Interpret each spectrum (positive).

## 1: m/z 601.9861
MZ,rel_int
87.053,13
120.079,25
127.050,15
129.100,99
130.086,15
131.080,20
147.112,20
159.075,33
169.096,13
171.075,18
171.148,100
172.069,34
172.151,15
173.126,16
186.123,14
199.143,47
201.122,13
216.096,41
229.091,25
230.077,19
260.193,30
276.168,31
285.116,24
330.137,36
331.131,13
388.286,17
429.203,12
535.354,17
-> Small ions: 147.112 C6H15N2O2+. No formula scored well. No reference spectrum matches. It comes off at 293 s.

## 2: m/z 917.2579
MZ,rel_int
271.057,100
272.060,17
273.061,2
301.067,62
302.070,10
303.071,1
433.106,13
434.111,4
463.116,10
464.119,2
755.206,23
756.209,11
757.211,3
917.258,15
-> Ion formula probably C39H49O25+. It comes off at 300 s.

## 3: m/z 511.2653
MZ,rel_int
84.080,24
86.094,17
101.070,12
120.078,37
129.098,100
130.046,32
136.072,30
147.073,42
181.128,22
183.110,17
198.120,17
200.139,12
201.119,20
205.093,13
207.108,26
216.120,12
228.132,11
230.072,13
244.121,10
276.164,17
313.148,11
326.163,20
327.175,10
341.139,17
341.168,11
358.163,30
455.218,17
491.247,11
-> Small ions: 101.070 C4H9N2O+, 84.080 C5H10N+. No formula scored well. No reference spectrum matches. It comes off at 298 s.

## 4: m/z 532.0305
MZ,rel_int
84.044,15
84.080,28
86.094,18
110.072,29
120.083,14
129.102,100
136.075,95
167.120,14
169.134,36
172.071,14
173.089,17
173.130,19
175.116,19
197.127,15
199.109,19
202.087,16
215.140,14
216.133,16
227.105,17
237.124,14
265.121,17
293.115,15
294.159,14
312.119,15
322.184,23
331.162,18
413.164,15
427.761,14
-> Small ions: 84.080 C5H10N+, 84.044 C4H6NO+. No formula scored well. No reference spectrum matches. It comes off at 292 s.

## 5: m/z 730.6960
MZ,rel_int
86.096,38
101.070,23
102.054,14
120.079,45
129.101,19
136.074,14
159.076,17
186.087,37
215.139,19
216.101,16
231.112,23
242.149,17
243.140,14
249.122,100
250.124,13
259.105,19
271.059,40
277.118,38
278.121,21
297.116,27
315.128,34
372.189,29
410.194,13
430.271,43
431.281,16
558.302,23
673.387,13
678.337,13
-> Small ions: 102.054 C4H8NO2+, 101.070 C4H9N2O+, 86.096 C5H12N+. No formula scored well. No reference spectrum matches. It comes off at 301 s.

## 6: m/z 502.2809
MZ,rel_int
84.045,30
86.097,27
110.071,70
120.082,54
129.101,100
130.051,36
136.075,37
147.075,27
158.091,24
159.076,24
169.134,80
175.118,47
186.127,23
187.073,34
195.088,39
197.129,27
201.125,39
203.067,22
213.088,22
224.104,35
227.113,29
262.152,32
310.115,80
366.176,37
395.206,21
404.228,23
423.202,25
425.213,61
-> Small ions: 169.134 C9H17N2O+, 159.076 C6H11N2O3+, 86.097 C5H12N+, 84.045 C4H6NO+. No formula scored well. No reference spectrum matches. It comes off at 289 s.

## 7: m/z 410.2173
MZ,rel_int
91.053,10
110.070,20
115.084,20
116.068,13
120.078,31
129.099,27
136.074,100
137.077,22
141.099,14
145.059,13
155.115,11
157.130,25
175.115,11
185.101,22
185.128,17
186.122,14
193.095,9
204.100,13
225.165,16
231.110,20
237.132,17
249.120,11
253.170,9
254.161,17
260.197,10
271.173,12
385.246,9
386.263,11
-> No formula scored well. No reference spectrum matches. It comes off at 294 s.

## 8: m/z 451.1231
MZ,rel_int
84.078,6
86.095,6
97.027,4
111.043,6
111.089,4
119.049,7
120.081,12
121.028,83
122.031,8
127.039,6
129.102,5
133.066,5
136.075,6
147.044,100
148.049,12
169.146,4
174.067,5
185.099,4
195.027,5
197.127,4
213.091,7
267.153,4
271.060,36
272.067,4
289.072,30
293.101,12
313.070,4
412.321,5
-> Precursor loses C6H10O5 to 289.072, C6H12O6 to 271.060. No formula scored well. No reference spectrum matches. It comes off at 305 s.

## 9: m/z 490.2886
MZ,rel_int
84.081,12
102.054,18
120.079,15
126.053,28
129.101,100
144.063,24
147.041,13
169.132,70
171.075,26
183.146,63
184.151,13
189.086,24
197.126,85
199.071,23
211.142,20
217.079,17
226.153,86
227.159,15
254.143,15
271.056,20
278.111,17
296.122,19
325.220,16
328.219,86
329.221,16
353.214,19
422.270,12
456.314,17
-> Small ions: 102.054 C4H8NO2+, 84.081 C5H10N+. No formula scored well. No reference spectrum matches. It comes off at 297 s.

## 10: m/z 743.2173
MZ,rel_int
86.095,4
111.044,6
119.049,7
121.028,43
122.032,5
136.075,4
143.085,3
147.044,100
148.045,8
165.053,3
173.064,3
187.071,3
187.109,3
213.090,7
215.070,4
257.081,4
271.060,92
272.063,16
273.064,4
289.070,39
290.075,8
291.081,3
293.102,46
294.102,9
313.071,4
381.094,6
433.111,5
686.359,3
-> Ion C36H39O17+, likely [M+H]+ of C36H38O17; structure open. It comes off at 304 s.
Fragment ions: 433.111 C21H21O10+; 293.102 C15H17O6+; 289.070 C15H13O6+; 271.060 C15H11O5+; 257.081 C15H13O4+; 213.090 C14H13O2+; 147.044 C9H7O2+; 121.028 C7H5O2+; 119.049 C8H7O+; 111.044 C6H7O2+

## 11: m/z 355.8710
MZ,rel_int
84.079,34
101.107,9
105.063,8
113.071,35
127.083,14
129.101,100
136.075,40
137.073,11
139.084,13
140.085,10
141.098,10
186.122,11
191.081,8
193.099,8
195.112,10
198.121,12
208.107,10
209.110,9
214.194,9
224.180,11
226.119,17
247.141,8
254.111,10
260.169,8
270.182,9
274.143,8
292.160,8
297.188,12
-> Small ions: 113.071 C5H9N2O+, 101.107 C5H13N2+. No formula scored well. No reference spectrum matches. It comes off at 295 s.

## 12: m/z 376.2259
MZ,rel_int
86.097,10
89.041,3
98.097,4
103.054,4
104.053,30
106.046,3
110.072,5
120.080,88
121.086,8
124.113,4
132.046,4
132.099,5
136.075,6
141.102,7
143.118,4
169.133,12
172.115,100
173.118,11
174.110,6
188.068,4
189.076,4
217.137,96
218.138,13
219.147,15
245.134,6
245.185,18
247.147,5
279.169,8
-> Ion formula probably C17H34N3O4S+. It comes off at 303 s.
Chance of each structure for C17H33N3O4S [M+H]+: 0.08 Met-Leu-Leu, CSCCC(N)C(=O)NC(CC(C)C)C(=O)NC(CC(C)C)C(=O)O; 0.06 Met-Ile-Leu, CCC(C)C(NC(=O)C(N)CCSC)C(=O)NC(CC(C)C)C(=O)O; 0.86 not listed
Fragment ions: 279.169 C15H23N2O3+ loss of C2H11NOS; 247.147 C11H23N2O2S+ loss of C6H11NO2; 245.185 C12H25N2O3+ loss of C5H9NOS; 245.134 C16H21S+ loss of CH13N3O4; 217.137 C10H21N2OS+ loss of C7H13NO3; 172.115 C9H18NS+; 169.133 C9H17N2O+; 141.102 C7H13N2O+; 136.075 C8H10NO+; 110.072 C5H8N3+; 104.053 C4H10NS+; 103.054 C8H7+; 98.097 C6H12N+; 86.097 C5H12N+

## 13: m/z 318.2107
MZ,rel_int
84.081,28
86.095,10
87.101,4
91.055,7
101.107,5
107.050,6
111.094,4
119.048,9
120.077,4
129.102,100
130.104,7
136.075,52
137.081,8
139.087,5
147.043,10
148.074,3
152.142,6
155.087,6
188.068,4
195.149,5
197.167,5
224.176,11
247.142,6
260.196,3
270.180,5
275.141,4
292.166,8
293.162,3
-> Small ions: 107.050 C7H7O+, 91.055 C7H7+, 86.095 C5H12N+, 84.081 C5H10N+. No formula scored well. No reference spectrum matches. It comes off at 290 s.

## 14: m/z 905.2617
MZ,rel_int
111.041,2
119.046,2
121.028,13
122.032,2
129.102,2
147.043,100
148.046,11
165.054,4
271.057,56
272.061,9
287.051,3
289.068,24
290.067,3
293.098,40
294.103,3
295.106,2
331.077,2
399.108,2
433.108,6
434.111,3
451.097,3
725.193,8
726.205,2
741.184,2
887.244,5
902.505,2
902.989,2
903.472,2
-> Ion formula probably C42H47O22+. What was isolated is the M+2 isotope of that ion. It comes off at 297 s.

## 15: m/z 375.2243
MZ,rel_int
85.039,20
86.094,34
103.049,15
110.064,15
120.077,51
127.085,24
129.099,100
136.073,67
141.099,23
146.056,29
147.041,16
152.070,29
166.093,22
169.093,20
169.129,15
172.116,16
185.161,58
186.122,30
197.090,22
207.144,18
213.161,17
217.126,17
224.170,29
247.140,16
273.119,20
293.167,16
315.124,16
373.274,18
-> Small ions: 103.049 C3H7N2O2+, 85.039 C3H5N2O+. No formula scored well. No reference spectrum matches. It comes off at 299 s.

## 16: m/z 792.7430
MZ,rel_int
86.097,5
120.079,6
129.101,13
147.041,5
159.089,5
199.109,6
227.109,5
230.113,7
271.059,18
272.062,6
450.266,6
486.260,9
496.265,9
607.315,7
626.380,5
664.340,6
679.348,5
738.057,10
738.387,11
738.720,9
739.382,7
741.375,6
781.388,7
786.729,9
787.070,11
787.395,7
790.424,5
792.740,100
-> Ion formula probably C50H98NO5+. It comes off at 302 s.

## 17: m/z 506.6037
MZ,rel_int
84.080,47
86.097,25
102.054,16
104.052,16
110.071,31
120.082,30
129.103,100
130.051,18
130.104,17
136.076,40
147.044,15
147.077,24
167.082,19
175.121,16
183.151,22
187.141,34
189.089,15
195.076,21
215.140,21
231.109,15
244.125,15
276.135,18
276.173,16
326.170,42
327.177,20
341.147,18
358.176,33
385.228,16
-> Small ions: 102.054 C4H8NO2+, 86.097 C5H12N+, 84.080 C5H10N+. No formula scored well. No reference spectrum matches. It comes off at 291 s.

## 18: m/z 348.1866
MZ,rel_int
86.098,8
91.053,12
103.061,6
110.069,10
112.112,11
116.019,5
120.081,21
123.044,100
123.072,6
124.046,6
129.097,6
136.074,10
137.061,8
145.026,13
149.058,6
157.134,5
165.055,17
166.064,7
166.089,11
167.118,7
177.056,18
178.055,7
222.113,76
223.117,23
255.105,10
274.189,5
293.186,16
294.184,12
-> Small ions: 157.134 C8H17N2O+, 112.112 C7H14N+. No formula scored well. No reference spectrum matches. It comes off at 292 s.

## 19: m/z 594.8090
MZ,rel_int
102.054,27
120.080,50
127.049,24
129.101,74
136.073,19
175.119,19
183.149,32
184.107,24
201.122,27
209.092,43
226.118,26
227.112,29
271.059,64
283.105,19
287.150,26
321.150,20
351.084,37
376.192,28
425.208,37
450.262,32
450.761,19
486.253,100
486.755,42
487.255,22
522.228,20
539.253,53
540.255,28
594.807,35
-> Small ions: 102.054 C4H8NO2+. No formula scored well. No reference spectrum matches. It comes off at 301 s.

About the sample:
Source: Solanum tuberosum
MS platform: maXis Impact
Study design: Metabolites of potato tubers were profiled by C18 LC-MS/MS in positive mode. Six potato types with white, red or purple flesh were compared after six processing methods (raw, baked, fried, chipped, microwaved, steamed), with three replicates each.
Strain: All Red
Flesh color: Red
Treatment: Steamed
Method: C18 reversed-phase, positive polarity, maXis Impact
Material: potato tuber
Study: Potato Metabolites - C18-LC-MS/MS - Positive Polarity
